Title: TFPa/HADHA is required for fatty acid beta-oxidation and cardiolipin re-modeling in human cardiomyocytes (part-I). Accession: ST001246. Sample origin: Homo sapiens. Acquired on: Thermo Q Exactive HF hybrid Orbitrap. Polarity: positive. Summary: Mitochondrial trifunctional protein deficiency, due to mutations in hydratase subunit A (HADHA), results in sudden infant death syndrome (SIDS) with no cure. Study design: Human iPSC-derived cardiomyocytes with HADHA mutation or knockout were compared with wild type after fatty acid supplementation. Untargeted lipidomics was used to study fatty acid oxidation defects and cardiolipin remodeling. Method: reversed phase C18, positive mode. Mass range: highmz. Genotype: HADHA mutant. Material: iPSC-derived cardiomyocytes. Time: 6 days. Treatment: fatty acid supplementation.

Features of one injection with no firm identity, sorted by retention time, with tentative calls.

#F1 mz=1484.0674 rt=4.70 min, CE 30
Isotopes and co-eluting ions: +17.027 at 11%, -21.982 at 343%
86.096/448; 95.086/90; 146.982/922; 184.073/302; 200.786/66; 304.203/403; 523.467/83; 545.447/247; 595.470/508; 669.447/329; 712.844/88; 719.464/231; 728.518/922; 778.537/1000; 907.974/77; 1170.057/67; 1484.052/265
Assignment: Low-mass fragments fit 95.086 C7H11+, 86.096 C5H12N+.

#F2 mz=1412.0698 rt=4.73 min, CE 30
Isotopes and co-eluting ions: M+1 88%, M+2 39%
86.096/92 C5H12N+; 125.000/43 C2H6O4P+; 184.073/1000 C5H15NO4P+; 706.538/182; 1412.065/61 C76H153N2O16P2+ (precursor)
Assignment: Ion formula probably C76H153N2O16P2+.

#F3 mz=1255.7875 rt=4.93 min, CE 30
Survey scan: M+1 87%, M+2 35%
84.044/73 C4H6NO+; 126.055/207 C6H8NO2+; 138.055/20; 144.066/65 C6H10NO3+; 186.076/108 C8H12NO4+; 204.087/300 C8H14NO5+; 252.268/99 C17H34N+; 264.268/1000 C18H34N+; 282.280/125 C18H36NO+; 284.294/20; 304.198/47; 530.532/96; 548.539/498; 710.590/40; 872.649/83 C48H90NO12+; 1034.699/119 C54H100NO17+
Assignment: [M+H]+ of C62H114N2O23; a weak lead is GA1 d18:1/18:0, CCCCCCCCCCCCCC=CC(O)C(COC1OC(CO)C(OC2OC(CO)C(OC3OC(CO)C(O)C(OC4OC(CO)C(O)C(O)C4O)C3NC(C)=O)C(O)C2O)C(O)C1O)NC(=O)CCCCCCCCCCCCCCCCC or something close to it.

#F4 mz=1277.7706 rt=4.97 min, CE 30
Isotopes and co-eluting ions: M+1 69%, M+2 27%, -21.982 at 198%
141.969/38; 141.981/15; 226.070/30 C10H12NO5+; 304.193/26; 347.097/11; 365.108/13; 388.124/46 C16H22NO10+; 750.586/46; 912.638/524; 1074.695/103; 1277.770/1000 C62H114N2NaO23+ (precursor)
Assignment: [M+Na]+ of C62H114N2O23; a weak lead is CCCCCCCCCCCCCC=CC(O)C(COC1OC(CO)C(OC2OC(CO)C(OC3OC(CO)C(O)C(O)C3NC(C)=O)C(OC3OC(CO)C(O)C(O)C3O)C2O)C(O)C1O)NC(=O)CCCCCCCCCCCCCCCCC or something close to it.

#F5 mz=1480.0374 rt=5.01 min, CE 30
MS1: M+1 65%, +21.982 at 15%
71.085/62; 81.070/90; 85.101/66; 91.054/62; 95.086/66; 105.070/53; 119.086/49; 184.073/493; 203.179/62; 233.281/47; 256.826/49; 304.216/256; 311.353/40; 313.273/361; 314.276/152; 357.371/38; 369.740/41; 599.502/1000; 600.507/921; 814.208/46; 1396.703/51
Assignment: Low-mass fragments fit 105.070 C8H9+, 95.086 C7H11+, 91.054 C7H7+, 85.101 C6H13+, 81.070 C6H9+, 71.085 C5H11+.

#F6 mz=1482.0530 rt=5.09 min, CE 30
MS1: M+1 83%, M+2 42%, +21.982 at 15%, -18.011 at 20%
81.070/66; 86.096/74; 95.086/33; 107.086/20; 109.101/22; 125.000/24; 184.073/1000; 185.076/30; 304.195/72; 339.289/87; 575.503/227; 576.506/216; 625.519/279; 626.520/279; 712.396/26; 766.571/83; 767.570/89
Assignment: Low-mass fragments fit 86.096 C5H12N+, 81.070 C6H9+.

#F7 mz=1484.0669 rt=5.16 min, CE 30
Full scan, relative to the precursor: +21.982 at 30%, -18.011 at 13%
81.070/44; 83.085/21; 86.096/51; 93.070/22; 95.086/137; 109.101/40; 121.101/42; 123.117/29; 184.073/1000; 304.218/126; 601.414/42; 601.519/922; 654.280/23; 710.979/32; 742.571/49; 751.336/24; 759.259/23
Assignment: Low-mass fragments fit 95.086 C7H11+, 86.096 C5H12N+.

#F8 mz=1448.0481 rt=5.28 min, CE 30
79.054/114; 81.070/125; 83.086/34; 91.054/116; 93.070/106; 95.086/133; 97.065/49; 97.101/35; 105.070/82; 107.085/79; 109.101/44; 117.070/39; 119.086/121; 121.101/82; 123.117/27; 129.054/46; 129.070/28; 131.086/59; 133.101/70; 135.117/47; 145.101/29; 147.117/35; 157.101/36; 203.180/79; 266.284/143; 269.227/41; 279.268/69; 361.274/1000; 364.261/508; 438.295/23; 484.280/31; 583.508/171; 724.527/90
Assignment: Low-mass fragments fit 133.101 C10H13+, 131.086 C10H11+, 121.101 C9H13+, 119.086 C9H11+, 107.085 C8H11+, 105.070 C8H9+, 95.086 C7H11+, 93.070 C7H9+, 91.054 C7H7+, 81.070 C6H9+, 79.054 C6H7+.
